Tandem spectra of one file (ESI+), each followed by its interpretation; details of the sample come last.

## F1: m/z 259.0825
>40%: m/z 259.0824 [C12H11N4O3+ precursor]
10-40%: m/z 188.0817 [C10H10N3O+ (loss of C2HNO2)] 232.0717 [C11H10N3O3+ (loss of HCN)]
<10%: m/z 70.0654 84.0810 86.0965 146.0447 170.0720 [C10H8N3+ (loss of C2H3NO3)] 189.0851 214.0601 [C11H8N3O2+ (loss of CH3NO)] 216.0777 [C11H10N3O2+ (loss of HNCO)] 233.0747 234.0870 241.0724 [C12H9N4O2+ (loss of H2O)]
Annotation?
Ion C12H11N4O3+, likely [M+H]+ of C12H10N4O3; structure open. Likely class: Pteridines and derivatives. (p = 0.84). Elutes at 2.0 min.
Chance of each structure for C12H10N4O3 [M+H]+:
- 11-hydroxylumichrome, Cc1cc2nc3[nH]c(=O)[nH]c(=O)c3nc2cc1CO (0.17)
- 8-methoxy-7-methyl-1H-benzo[g]pteridine-2,4-dione, COc1cc2nc3[nH]c(=O)[nH]c(=O)c3nc2cc1C (0.04)
- 8-(hydroxymethyl)-7-methyl-1H-benzo[g]pteridine-2,4-dione, Cc1cc2nc3c(=O)[nH]c(=O)nc-3[nH]c2cc1CO (in silico) (0.03)
- something else (0.76)

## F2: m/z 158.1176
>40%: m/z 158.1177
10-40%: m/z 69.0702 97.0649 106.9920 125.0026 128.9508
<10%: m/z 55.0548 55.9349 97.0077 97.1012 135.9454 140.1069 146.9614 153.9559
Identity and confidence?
Ion formula C8H16NO2+; adduct and structure open. This scan alone may not settle the call. Elutes at 1.8 min.

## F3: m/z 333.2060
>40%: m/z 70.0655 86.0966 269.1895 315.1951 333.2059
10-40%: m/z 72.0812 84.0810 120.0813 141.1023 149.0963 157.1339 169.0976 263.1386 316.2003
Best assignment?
Losses from the precursor: H2O to 315.1951, CH2O2 + H2O to 269.1895. Fragments with one fitting formula: 120.0813 C8H10N+, 86.0966 C5H12N+, 84.0810 C5H10N+, 72.0812 C4H10N+, 70.0655 C4H8N+. Elutes at 1.9 min.

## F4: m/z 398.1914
>40%: m/z 352.1870 [C17H26N3O5+ (loss of CH2O2)] 398.1924 [C18H28N3O7+ precursor]
10-40%: m/z 70.0655 [C4H8N+] 86.0966 [C5H12N+] 334.1759 [C17H24N3O4+ (loss of CH2O2 + H2O)] 353.1909
<10%: m/z 72.0810 [C4H10N+] 84.0811 [C5H10N+] 110.0716 [C5H8N3+] 120.0446 [C7H6NO+] 120.0806 [C8H10N+] 129.1023 [C6H13N2O+] 210.1109 316.1641 [C17H22N3O3+ (loss of CH6O4)]
Which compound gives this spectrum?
Best ion formula, uncertain: C18H28N3O7+. (p = 0.72). Elutes at 1.9 min.

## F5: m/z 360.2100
>40%: m/z 86.0966 [C5H12N+]
10-40%: m/z 70.0655 [C4H8N+] 72.0811 [C4H10N+] 84.0445 [C4H6NO+] 84.0809 [C5H10N+] 120.0809 [C8H10N+] 129.1021 [C6H13N2O+] 131.1180 [C6H15N2O+] 132.1020 [C6H14NO2+] 201.1232 [C9H17N2O3+ (loss of C7H13NO3)]
<10%: m/z 74.0604 [C3H8NO+] 174.0874 [C6H12N3O3+ (loss of C10H18O3)] 183.1131 [C9H15N2O2+ (loss of C7H15NO4)] 242.1502 [C11H20N3O3+ (loss of C5H10O3)]
What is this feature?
Best ion formula, uncertain: C16H30N3O6+. This scan alone may not settle the call. (p = 0.60). Elutes at 1.8 min.
Chance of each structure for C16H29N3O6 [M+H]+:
- Glu-Val-Leu, CC(C)CC(NC(=O)C(NC(=O)C(N)CCC(=O)O)C(C)C)C(=O)O (0.19)
- Glu-Val-Ile, CCC(C)C(NC(=O)C(NC(=O)C(N)CCC(=O)O)C(C)C)C(=O)O (0.03)
- something else (0.78)

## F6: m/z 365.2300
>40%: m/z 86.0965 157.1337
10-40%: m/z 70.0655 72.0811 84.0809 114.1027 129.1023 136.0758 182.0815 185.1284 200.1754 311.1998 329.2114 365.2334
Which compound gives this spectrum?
Losses from the precursor: 3 H2O to 311.1998. Fragments with one fitting formula: 86.0965 C5H12N+, 84.0809 C5H10N+, 72.0811 C4H10N+, 70.0655 C4H8N+. Elutes at 1.8 min.

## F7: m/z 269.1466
>40%: m/z 269.1475 [C11H22N2NaO4+ precursor]
10-40%: m/z 70.0654 [C4H8N+ (loss of C7H14NNaO4)] 84.0809 [C5H10N+ (loss of C6H12NNaO4)] 86.0967 [C5H12N+ (loss of C6H10NNaO4)] 120.0809 [C8H10N+ (loss of C3H12NNaO4)] 168.0996 [C7H15NNaO2+ (loss of C4H7NO2)] 185.0485 203.0586 225.1215 [C9H18N2NaO3+ (loss of C2H4O)] 229.0386 245.0104
<10%: m/z 72.0812 [C4H10N+ (loss of C7H12NNaO4)] 110.0713 129.1021 [C6H13N2O+ (loss of C5H9NaO3)]
What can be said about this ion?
Ion C11H22N2NaO4+, likely [M+Na]+ of C11H22N2O4; structure open. Likely class: Carboxylic acids and derivatives. Another ion of the same compound would help confirm this. (p = 0.83). Elutes at 1.9 min.

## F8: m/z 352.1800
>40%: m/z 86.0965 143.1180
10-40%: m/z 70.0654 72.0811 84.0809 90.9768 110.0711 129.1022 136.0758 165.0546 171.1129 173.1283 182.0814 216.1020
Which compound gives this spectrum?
Fragments with one fitting formula: 86.0965 C5H12N+, 84.0809 C5H10N+, 72.0811 C4H10N+, 70.0654 C4H8N+. Elutes at 1.8 min.

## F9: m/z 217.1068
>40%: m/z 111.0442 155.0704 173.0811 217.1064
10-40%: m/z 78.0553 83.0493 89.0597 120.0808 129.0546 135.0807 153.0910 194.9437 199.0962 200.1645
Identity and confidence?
Best ion formula, uncertain: C9H14N4NaO+. Elutes at 1.9 min.

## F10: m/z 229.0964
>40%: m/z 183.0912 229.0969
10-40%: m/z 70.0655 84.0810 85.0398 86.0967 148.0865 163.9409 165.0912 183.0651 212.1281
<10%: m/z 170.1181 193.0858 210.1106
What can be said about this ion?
Best ion formula, uncertain: C13H13N2O2+. This scan alone may not settle the call. Elutes at 1.9 min.

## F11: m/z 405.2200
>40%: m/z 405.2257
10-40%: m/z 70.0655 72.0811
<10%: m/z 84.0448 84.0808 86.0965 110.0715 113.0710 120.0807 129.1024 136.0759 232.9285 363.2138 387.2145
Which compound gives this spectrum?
Fragments with one fitting formula: 120.0807 C8H10N+, 113.0710 C5H9N2O+, 86.0965 C5H12N+, 84.0808 C5H10N+, 84.0448 C4H6NO+, 72.0811 C4H10N+, 70.0655 C4H8N+. Elutes at 1.8 min.

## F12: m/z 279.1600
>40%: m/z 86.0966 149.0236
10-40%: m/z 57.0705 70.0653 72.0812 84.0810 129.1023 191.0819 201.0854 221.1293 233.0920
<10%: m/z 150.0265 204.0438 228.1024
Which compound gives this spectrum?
Fragments with one fitting formula: 86.0966 C5H12N+, 84.0810 C5H10N+, 72.0812 C4H10N+, 70.0653 C4H8N+, 57.0705 C4H9+. Elutes at 1.7 min.

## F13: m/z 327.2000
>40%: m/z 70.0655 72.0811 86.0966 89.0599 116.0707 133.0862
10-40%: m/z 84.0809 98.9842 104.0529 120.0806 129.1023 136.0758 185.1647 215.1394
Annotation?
Fragments with one fitting formula: 120.0806 C8H10N+, 116.0707 C5H10NO2+, 89.0599 C4H9O2+, 86.0966 C5H12N+, 84.0809 C5H10N+, 72.0811 C4H10N+, 70.0655 C4H8N+. Elutes at 1.8 min.

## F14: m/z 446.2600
>40%: m/z 72.0811 [C4H10N+] 86.0966 [C5H12N+] 91.0574 405.2257
10-40%: m/z 70.0654 [C4H8N+] 73.0472 129.1021 [C6H13N2O+] 167.0556 173.1285 [C8H17N2O2+] 198.0872 [C8H12N3O3+] 216.0981 [C8H14N3O4+] 231.1709 [C11H23N2O3+] 359.0275 406.2278
Which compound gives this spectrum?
Best ion formula, uncertain: C19H36N5O7+. This scan alone may not settle the call. (p = 0.82). Elutes at 1.9 min.

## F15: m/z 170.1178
>40%: m/z 88.9527 89.0710 95.0856 [C7H11+ (loss of C2H5NO2)] 110.0602 [C6H8NO+ (loss of C3H8O)] 128.9508 138.0915 [C8H12NO+ (loss of CH4O)] 140.1071 [C8H14NO+ (loss of CH2O)] 170.1176 [C9H16NO2+ precursor]
10-40%: m/z 69.0703 [C5H9+ (loss of C4H7NO2)] 72.0448 [C3H6NO+ (loss of C6H10O)] 107.0857 [C8H11+ (loss of CH5NO2)] 110.0965 [C7H12N+ (loss of C2H4O2)] 146.9614 148.0184
Identity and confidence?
Best ion formula, uncertain: C9H16NO2+. (p = 0.77). Elutes at 1.9 min.

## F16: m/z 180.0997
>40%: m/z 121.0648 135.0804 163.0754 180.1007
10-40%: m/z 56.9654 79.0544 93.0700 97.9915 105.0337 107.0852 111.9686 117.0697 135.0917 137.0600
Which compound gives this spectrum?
Fragments with one fitting formula: 107.0852 C8H11+. Elutes at 1.8 min.

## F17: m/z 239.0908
>40%: m/z 193.0860 [C11H13O3+ (loss of CH2O2)]
10-40%: m/z 135.0806 [C9H11O+ (loss of C3H4O4)] 151.0751 [C9H11O2+ (loss of C3H4O3)] 194.0895 239.0904 [C12H15O5+ precursor]
<10%: m/z 59.0497 [C3H7O+ (loss of C9H8O4)] 84.0811 86.0966 89.0598 [C4H9O2+ (loss of C8H6O3)] 105.0337 [C7H5O+ (loss of C5H10O4)] 147.0811 [C10H11O+ (loss of C2H4O4)] 149.0964 [C10H13O+ (loss of C2H2O4)] 163.0756 [C10H11O2+ (loss of C2H4O3)] 221.0802 [C12H13O4+ (loss of H2O)]
Which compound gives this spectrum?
Ion C12H15O5+, likely [M+H]+ of C12H14O5; structure open. This scan alone may not settle the call. (p = 0.79). Elutes at 1.8 min.

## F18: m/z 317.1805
>40%: m/z 85.0398 [C3H5N2O+]
10-40%: m/z 70.0655 [C4H8N+] 86.0966 [C5H12N+] 173.1167 [C9H17O3+ (loss of C4H8N4O2)]
<10%: m/z 72.0812 [C4H10N+] 84.0810 [C5H10N+] 86.0430 109.1012 [C8H13+] 120.0812 [C8H10N+ (loss of C5H15N3O5)] 129.1023 [C6H13N2O+ (loss of C7H12N2O4)] 132.0292 155.1067 [C9H15O2+ (loss of C4H10N4O3)] 159.1138 257.1492
Best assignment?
Best ion formula, uncertain: C13H25N4O5+. (p = 0.54). Elutes at 1.9 min.

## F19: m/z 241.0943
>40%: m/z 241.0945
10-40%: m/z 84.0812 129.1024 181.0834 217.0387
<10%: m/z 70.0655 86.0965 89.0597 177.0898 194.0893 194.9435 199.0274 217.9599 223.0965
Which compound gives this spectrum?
Best ion formula, uncertain: C12H14N2NaO2+. Another ion of the same compound would help confirm this. Elutes at 1.7 min.

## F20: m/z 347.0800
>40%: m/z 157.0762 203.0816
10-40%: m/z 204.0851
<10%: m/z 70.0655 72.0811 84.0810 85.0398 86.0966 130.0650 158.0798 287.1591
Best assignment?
Ranked ion formulas (unconfirmed): C15H15N4O4S+ (96% of fragment height). Elutes at 1.7 min.

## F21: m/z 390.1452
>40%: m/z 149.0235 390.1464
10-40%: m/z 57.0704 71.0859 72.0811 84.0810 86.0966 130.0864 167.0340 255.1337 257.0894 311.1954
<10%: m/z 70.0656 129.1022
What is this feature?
Fragments with one fitting formula: 86.0966 C5H12N+, 84.0810 C5H10N+, 72.0811 C4H10N+, 71.0859 C5H11+, 70.0656 C4H8N+, 57.0704 C4H9+. Elutes at 1.8 min.

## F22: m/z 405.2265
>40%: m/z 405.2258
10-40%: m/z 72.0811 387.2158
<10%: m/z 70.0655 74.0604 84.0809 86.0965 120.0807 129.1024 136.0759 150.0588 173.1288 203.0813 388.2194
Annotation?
Ranked ion formulas (unconfirmed): C24H29N4O2+ (87% of fragment height). Losses from the precursor: H2O to 387.2158. Fragments with one fitting formula: 120.0807 C8H10N+, 86.0965 C5H12N+, 84.0809 C5H10N+, 74.0604 C3H8NO+, 72.0811 C4H10N+, 70.0655 C4H8N+. Elutes at 1.9 min.

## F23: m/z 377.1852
>40%: m/z 86.0966 [C5H12N+] 200.1395 [C9H18N3O2+ (loss of C6H11NO3S)]
10-40%: m/z 70.0655 [C4H8N+] 155.1181 [C8H15N2O+] 183.1132 [C9H15N2O2+ (loss of C6H14N2O3S)] 228.1343 [C10H18N3O3+ (loss of C5H11NO2S)]
<10%: m/z 60.0449 [C2H6NO+] 72.0811 [C4H10N+] 84.0810 [C5H10N+] 88.0394 [C3H6NO2+] 110.0712 [C5H8N3+] 129.1020 [C6H13N2O+] 141.1021 [C7H13N2O+] 201.1424
What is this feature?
[M+H]+ of C15H28N4O5S; a weak lead is Ile-Asn-Met, CCC(C)C(N)C(=O)NC(CC(N)=O)C(=O)NC(CCSC)C(=O)O or something close to it. Likely class: Polypeptides. (p = 0.52). Elutes at 1.8 min.

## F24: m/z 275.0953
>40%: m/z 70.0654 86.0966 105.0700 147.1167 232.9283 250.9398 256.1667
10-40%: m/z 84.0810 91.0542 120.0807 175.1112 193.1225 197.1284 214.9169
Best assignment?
Fragments with one fitting formula: 147.1167 C11H15+, 120.0807 C8H10N+, 105.0700 C8H9+, 91.0542 C7H7+, 84.0810 C5H10N+, 70.0654 C4H8N+. Elutes at 1.8 min.

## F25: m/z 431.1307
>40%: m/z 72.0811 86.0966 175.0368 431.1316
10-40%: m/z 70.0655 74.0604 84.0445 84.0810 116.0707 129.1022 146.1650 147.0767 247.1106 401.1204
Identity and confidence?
Losses from the precursor: CH2O to 401.1204. Fragments with one fitting formula: 146.1650 C7H20N3+, 116.0707 C5H10NO2+, 86.0966 C5H12N+, 84.0810 C5H10N+, 84.0445 C4H6NO+, 74.0604 C3H8NO+, 72.0811 C4H10N+, 70.0655 C4H8N+. Elutes at 1.9 min.

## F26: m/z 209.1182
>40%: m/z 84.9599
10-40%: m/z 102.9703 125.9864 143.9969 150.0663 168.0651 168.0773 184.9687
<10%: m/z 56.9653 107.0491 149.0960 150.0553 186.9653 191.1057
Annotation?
Ion formula C12H17O3+; adduct and structure open. Much of the strong signal is not assigned to this ion. Elutes at 1.8 min.

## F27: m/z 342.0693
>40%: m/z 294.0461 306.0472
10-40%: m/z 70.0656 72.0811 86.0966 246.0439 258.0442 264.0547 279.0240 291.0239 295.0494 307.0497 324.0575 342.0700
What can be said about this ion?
Losses from the precursor: H2O to 324.0575, 2 H2O to 306.0472. Fragments with one fitting formula: 86.0966 C5H12N+, 72.0811 C4H10N+, 70.0656 C4H8N+. Elutes at 1.9 min.

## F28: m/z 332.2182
>40%: m/z 173.1287 [C8H17N2O2+ (loss of C7H13NO3)]
10-40%: m/z 72.0812 [C4H10N+] 101.0711 [C4H9N2O+] 174.1323 201.1235 [C9H17N2O3+ (loss of C6H13NO2)]
<10%: m/z 70.0655 74.0604 [C3H8NO+] 84.0810 86.0966 [C5H12N+] 107.0493 [C7H7O+] 128.1070 [C7H14NO+] 129.1024 [C6H13N2O+] 202.1273 315.1087
Which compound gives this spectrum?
Ion C15H30N3O5+, likely [M+H]+ of C15H29N3O5; structure open. (p = 0.96). Elutes at 1.8 min.
Chance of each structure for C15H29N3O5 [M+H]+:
- Thr-Val-Leu, CC(C)CC(NC(=O)C(NC(=O)C(N)C(C)O)C(C)C)C(=O)O (0.20)
- Thr-Val-Ile, CCC(C)C(NC(=O)C(NC(=O)C(N)C(C)O)C(C)C)C(=O)O (0.14)
- something else (0.66)

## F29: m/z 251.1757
>40%: m/z 251.1755 [C14H23N2O2+ precursor]
10-40%: m/z 120.0809 [C8H10N+ (loss of C6H13NO2)] 135.0917 [C8H11N2+ (loss of C6H12O2)] 163.0868 [C9H11N2O+ (loss of C5H12O)] 181.0973 [C9H13N2O2+ (loss of C5H10)]
<10%: m/z 70.0655 [C4H8N+ (loss of C10H15NO2)] 71.0858 [C5H11+ (loss of C9H12N2O2)] 72.0811 [C4H10N+ (loss of C10H13NO2)] 84.0809 [C5H10N+ (loss of C9H13NO2)] 86.0965 [C5H12N+ (loss of C9H11NO2)] 129.1023 [C6H13N2O+ (loss of C8H10O)] 146.0605 164.0901 232.9284
What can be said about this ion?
Ion C14H23N2O2+, likely [M+H]+ of C14H22N2O2; structure open. (p = 0.83). Elutes at 1.8 min.

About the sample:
Source: Rattus norvegicus
Instrument: Q Exactive
Study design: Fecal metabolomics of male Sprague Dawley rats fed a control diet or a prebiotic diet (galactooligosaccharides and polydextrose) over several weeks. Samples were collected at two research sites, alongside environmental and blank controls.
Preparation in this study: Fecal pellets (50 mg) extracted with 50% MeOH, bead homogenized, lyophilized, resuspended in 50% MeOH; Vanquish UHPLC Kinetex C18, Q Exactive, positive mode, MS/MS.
Run details: material: feces
Title: ONR RatStudy
Keywords: Sleep Deprivation
MassIVE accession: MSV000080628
